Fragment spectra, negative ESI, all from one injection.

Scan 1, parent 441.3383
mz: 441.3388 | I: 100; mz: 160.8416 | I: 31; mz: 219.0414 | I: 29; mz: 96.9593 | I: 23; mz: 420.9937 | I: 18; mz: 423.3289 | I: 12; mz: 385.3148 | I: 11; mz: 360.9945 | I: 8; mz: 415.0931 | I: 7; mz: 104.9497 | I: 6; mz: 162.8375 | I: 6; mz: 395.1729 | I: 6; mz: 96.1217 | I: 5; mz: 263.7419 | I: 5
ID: Ion formula probably C29H45O3-. RT = 430 s

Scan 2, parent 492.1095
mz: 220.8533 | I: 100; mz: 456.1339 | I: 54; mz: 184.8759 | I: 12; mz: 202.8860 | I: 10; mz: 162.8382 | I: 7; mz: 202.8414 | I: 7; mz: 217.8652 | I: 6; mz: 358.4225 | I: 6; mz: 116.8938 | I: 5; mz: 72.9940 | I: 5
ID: Mass differences fit HCl to 456.1339. Small ions: 72.9940 C2HO3-. RT = 452 s

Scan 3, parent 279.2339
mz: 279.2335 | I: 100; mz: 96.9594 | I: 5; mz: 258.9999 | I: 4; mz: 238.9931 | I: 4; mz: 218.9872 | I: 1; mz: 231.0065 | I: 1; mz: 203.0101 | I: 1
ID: Ion formula probably C18H31O2-. RT = 293 s

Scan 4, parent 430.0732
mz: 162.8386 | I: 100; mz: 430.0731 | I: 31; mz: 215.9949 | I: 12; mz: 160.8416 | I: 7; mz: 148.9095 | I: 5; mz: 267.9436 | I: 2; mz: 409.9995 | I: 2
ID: Likely inorganic or metal-containing ion. Confidence 0.80. RT = 314 s

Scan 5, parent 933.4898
mz: 702.4951 | I: 100; mz: 327.2321 | I: 71 | ion: C15H36O5P-; mz: 283.2456 | I: 53; mz: 97.9728 | I: 53; mz: 115.9254 | I: 46
ID: Ion formula probably C46H79O15P2-. A better scan would help confirm this. Confidence 0.71. RT = 433 s.
Structure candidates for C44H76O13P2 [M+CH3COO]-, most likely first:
- PGP(18:3n3/20:3n9), CCC=CCC=CCC=CCCCCCCCC(=O)OCC(COP(=O)(O)OCC(O)COP(=O)(O)O)OC(=O)CCCC=CCC=CCC=CCCCCCCCC: 0.08
- PGP(18:3n6/20:3n9), CCCCCC=CCC=CCC=CCCCCC(=O)OCC(COP(=O)(O)OCC(O)COP(=O)(O)O)OC(=O)CCCC=CCC=CCC=CCCCCCCCC: 0.04
- CCCCCC=CCC=CCC=CCC=CCCCC(=O)OC(COC(=O)CCCCCCCC=CCC=CCCCCC)COP(=O)(O)OCC(O)COP(=O)(O)O: 0.04
- CCC=CCC=CCC=CCC=CCC=CCC=CCCC(=O)OC(COC(=O)CCCCCCCCCCCCCCC)COP(=O)(O)OCC(O)COP(=O)(O)O: 0.04
- CCC=CCC=CCC=CCCCCCCCC(=O)OCC(COP(=O)(O)OCC(O)COP(=O)(O)O)OC(=O)CCCCCCC=CCC=CCC=CCCCCC: 0.04
- something else: 0.76

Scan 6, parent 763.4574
mz: 217.0131 | I: 100 | ion: C4H10O8P-; mz: 277.2181 | I: 80 | ion: C18H29O2-; mz: 275.2038 | I: 65 | ion: C18H27O2-; mz: 61.9874 | I: 42; mz: 217.0387 | I: 38; mz: 121.9193 | I: 19
ID: Ion formula probably C42H68O10P-. Confidence 0.69. RT = 410 s

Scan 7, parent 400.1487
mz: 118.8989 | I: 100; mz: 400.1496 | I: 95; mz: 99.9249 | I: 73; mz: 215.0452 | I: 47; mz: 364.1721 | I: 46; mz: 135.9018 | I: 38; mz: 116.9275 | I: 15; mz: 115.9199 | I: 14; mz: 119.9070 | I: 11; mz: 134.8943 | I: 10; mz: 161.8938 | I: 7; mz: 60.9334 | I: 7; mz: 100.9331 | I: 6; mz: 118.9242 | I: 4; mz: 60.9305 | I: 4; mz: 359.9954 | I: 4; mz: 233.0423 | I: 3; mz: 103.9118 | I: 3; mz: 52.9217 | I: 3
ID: Likely chromium adduct ion: CrC18H33O4Cl-. Confidence 0.57. RT = 366 s

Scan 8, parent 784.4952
mz: 301.2177 | I: 100 | ion: C20H29O2-; mz: 275.2021 | I: 76 | ion: C18H27O2-; mz: 219.0801 | I: 42 | ion: C9H16O4P-; mz: 78.9579 | I: 29; mz: 219.1052 | I: 24; mz: 253.1893 | I: 18; mz: 347.2603 | I: 18 | ion: C22H35O3-; mz: 168.0432 | I: 17 | ion: C4H11NO4P-; mz: 137.0378 | I: 16 | ion: C4H10O3P-
ID: Ion C45H71NO8P-, likely [M-H]- of C45H72NO8P; structure open. Likely class: Glycerophospholipids. A better scan would help confirm this. Confidence 0.92. RT = 427 s.
Structure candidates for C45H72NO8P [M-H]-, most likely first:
- CCC=CCC=CCC=CCC=CCC=CCCCC(=O)OCC(COP(=O)(O)OCCN(C)C)OC(=O)CCCCC=CCC=CCC=CCC=CCC: 0.16
- CCC=CCC=CCC=CCC=CCC=CCCCC(=O)OC(COC(=O)CCCCC=CCC=CCC=CCC=CCC)COP(=O)(O)OCCN(C)C: 0.14
- something else: 0.70

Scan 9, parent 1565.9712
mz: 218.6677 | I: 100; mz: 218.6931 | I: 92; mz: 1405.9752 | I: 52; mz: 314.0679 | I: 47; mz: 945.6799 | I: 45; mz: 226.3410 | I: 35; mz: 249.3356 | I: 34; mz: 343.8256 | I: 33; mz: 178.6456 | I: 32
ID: Ion formula probably C88H143O19P2-. Some main peaks are unassigned, so the spectrum may be mixed. RT = 431 s

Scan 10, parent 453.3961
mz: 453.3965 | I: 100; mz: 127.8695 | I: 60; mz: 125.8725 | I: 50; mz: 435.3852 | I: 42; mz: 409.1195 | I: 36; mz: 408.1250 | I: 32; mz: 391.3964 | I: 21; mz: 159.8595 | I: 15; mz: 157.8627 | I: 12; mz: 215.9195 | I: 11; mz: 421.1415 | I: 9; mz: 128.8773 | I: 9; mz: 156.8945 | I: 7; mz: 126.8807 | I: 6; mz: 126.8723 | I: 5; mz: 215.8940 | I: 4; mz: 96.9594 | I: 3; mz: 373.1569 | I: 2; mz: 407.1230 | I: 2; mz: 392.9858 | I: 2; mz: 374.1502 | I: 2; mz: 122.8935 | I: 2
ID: Ion C28H53O4-, likely [M-H]- of C28H54O4; structure open. Some main peaks are unassigned, so the spectrum may be mixed. RT = 360 s

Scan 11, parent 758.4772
mz: 275.2029 | I: 100 | ion: C18H27O2-; mz: 215.7855 | I: 63; mz: 215.8110 | I: 12; mz: 78.9580 | I: 11; mz: 712.1573 | I: 9; mz: 474.4568 | I: 7; mz: 239.0903 | I: 7; mz: 56.9353 | I: 7; mz: 168.0430 | I: 7 | ion: C4H11NO4P-
ID: Ion formula probably C43H69NO8P-. Confidence 0.59. RT = 407 s.
Structure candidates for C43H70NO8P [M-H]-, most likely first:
- CCC=CCC=CCC=CCC=CCCCCC(=O)OCC(O)COP(=O)(O)OCCNC(=O)CCCC=CCC=CCC=CCC=CCCCCC: 0.11
- something else: 0.89

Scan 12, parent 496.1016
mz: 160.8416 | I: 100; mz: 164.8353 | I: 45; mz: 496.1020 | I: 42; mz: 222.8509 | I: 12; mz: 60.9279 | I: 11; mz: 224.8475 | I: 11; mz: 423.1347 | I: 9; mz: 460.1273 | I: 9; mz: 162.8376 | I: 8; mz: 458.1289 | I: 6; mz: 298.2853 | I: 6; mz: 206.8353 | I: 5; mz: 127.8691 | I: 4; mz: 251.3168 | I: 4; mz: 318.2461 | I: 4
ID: Likely inorganic or metal-containing ion. Confidence 0.80. RT = 340 s

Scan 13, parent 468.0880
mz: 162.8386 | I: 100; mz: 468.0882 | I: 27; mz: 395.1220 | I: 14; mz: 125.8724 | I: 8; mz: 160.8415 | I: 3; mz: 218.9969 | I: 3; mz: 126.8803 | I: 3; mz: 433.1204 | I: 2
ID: Likely inorganic or metal-containing ion. Confidence 0.80. RT = 321 s

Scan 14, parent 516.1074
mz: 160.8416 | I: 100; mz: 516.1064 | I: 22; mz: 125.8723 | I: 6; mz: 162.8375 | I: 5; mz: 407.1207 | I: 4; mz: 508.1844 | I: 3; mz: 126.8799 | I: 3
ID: Likely inorganic or metal-containing ion. Confidence 0.80. RT = 315 s

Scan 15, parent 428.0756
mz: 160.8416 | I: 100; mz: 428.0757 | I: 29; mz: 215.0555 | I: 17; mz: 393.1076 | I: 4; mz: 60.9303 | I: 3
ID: Likely inorganic or metal-containing ion. Confidence 0.80. RT = 325 s

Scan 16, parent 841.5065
mz: 303.2335 | I: 100 | ion: C20H31O2-; mz: 327.2339 | I: 43 | ion: C22H31O2-; mz: 60.9259 | I: 29; mz: 283.2431 | I: 22; mz: 152.9947 | I: 15; mz: 229.8724 | I: 12; mz: 504.8607 | I: 12; mz: 142.0607 | I: 11; mz: 101.0906 | I: 9
ID: Ion C48H74O10P-, likely [M-H]- of C48H75O10P; structure open. A better scan would help confirm this. Confidence 0.75. RT = 440 s

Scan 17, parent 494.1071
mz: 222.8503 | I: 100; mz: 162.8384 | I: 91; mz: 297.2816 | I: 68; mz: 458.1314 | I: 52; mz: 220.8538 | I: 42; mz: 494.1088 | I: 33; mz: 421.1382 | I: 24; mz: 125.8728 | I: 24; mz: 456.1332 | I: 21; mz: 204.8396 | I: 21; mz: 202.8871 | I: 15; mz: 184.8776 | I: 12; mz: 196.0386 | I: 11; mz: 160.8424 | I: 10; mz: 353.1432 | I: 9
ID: Likely inorganic or metal-containing ion. Confidence 0.80. RT = 334 s

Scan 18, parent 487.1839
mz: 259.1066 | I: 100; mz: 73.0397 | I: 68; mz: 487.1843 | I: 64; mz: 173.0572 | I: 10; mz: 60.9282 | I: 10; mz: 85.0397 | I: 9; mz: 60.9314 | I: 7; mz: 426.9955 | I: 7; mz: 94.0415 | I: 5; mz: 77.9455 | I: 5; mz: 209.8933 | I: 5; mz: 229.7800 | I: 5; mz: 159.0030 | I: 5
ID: Small ions: 173.0572 C6H9N2O4-, 94.0415 C4H4N3-. RT = 452 s

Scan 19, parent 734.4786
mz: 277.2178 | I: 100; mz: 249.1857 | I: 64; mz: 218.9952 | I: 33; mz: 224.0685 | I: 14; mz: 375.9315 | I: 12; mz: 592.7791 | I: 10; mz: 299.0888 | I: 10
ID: Ion C41H69NO8P-, likely [M-H]- of C41H70NO8P; structure open. RT = 423 s

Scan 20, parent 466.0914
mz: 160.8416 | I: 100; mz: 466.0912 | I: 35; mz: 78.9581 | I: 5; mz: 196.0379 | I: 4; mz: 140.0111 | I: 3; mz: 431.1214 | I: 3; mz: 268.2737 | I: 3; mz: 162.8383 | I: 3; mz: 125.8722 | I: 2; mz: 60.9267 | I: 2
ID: Likely inorganic or metal-containing ion. Confidence 0.80. RT = 322 s

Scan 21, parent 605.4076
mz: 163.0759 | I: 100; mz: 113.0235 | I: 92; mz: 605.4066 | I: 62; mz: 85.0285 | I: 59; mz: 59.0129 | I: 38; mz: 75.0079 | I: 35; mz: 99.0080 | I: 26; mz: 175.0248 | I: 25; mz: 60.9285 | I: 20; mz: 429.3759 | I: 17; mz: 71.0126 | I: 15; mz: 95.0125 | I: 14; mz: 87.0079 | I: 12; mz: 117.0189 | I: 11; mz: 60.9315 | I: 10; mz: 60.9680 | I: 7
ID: Composition C35H57O8-; not identified further. A better scan would help confirm this. RT = 444 s

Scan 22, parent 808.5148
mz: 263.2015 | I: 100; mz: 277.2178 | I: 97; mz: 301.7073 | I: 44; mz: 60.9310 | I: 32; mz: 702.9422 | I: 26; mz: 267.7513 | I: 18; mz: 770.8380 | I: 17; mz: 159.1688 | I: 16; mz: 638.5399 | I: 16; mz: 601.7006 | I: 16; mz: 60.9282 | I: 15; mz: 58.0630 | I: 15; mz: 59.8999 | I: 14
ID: Ion formula probably C44H75NO10P-. RT = 452 s

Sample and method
Species: Danio rerio
Mass spectrometer: Thermo Q Exactive HF-X Orbitrap
Study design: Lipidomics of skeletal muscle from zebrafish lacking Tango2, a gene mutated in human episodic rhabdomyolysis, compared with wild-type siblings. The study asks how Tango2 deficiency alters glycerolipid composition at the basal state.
Sample: time: 4 weeks; genotype: wild type; material: muscle; method: reversed phase C18, positive/negative switching, lipidomics; chromatography: Reversed phase; ACQUITY UPLC BEH C18 (100 x 2.1mm,1.7um)
Study: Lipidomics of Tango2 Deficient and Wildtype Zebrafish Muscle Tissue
